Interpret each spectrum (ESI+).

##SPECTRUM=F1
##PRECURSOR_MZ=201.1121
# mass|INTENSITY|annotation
169.0690|100|
101.0598|45|C5H9O2+
184.1052|43|
141.0740|41|
129.0547|31|C6H9O3+
155.9748|26|
177.9565|23|
57.0702|22|C4H9+
111.0442|20|C6H7O2+
95.0856|20|C7H11+
183.1018|19|C10H15O3+
147.0653|17|C6H11O4+
168.0659|17|
97.0648|15|C6H9O+
123.0441|15|C7H7O2+
140.0708|14|
109.1013|13|C8H13+
81.0699|13|C6H9+
123.0806|12|C8H11O+
141.0911|12|C8H13O2+
69.0700|12|C5H9+
83.0492|12|C5H7O+
ID: Tentative composition C10H17O4+. Elutes at 615 s.

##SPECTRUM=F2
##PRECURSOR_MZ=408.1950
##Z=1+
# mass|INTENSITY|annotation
364.2054|100|C19H30N3O2S+
305.1320|77|C16H21N2O2S+
408.1953|38|C20H30N3O4S+ (precursor)
167.0890|17|C10H15S+
321.1268|16|C16H21N2O3S+
127.0327|4|C5H7N2S+
ID: Tentative composition C20H30N3O4S+. Elutes at 615 s.

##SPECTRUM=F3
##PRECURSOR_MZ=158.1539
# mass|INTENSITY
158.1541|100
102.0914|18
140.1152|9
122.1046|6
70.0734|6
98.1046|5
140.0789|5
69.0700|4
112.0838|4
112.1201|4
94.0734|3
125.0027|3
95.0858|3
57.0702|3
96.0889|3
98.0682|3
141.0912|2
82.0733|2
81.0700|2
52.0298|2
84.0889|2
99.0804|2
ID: Likely formula C9H19NO ([M+H]+, ion C9H20NO+). Elutes at 616 s.

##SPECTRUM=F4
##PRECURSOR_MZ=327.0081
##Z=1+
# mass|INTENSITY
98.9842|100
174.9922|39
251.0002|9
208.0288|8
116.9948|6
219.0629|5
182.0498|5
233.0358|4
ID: Tentative composition C9H19Cl3O4P+. Class: Organic phosphoric acids and derivatives. Elutes at 616 s.
Structure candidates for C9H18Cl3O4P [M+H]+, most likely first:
- Tris(1-chloro-2-propyl)phosphate, CC(CCl)OP(=O)(OC(C)CCl)OC(C)CCl, p=30%
- Tris(2-chloropropyl) phosphate, CC(Cl)COP(=O)(OCC(C)Cl)OCC(C)Cl, p=4%
- other, p=66%

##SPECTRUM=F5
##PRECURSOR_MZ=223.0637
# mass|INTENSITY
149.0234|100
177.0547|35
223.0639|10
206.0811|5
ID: Probably not a sample metabolite as such: calcium adduct ion, CaC10H15O3+. Elutes at 616 s.

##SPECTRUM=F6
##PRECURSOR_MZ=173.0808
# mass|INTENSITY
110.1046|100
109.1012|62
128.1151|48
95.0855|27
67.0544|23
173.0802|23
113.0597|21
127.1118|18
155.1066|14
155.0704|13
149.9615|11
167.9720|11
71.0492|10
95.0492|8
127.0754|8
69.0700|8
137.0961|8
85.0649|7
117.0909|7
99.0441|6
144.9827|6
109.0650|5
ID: Likely formula C8H12O4 ([M+H]+, ion C8H13O4+). Much of the strong signal is not assigned to this ion. Elutes at 617 s.

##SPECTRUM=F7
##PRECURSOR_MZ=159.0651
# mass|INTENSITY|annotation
159.0652|100|C7H11O4+ (precursor)
95.0856|89|
141.0911|53|
57.0338|50|C3H5O+
113.0961|39|
89.0597|39|C4H9O2+
81.0699|35|C6H9+
103.0754|29|C5H11O2+
99.0805|24|
99.0440|24|C5H7O2+
71.0492|23|C4H7O+
123.0806|22|
131.0857|21|
117.0546|20|C5H9O3+
113.0597|17|C6H9O2+
57.0702|16|C4H9+
146.9614|14|
69.0700|13|C5H9+
141.0545|12|C7H9O3+
85.0285|12|C4H5O2+
85.0647|11|C5H9O+
116.9663|11|
ID: Composition C7H11O4+; not identified further. May be an in-source fragment. Elutes at 618 s.

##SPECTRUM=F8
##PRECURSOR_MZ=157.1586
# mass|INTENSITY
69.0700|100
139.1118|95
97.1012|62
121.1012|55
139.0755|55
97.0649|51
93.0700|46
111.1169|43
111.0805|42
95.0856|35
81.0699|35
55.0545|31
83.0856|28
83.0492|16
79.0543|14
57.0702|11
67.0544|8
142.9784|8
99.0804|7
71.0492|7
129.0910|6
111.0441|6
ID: Likely formula C10H20O ([M+H]+, ion C10H21O+). Elutes at 618 s.

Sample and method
Source given for the study: environmental samples
Preparation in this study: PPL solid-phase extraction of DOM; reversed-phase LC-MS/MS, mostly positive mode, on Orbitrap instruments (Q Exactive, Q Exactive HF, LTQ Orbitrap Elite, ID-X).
Run details: method: laboratory 24; extract: PPL solid-phase extraction; material: algae extract
Study: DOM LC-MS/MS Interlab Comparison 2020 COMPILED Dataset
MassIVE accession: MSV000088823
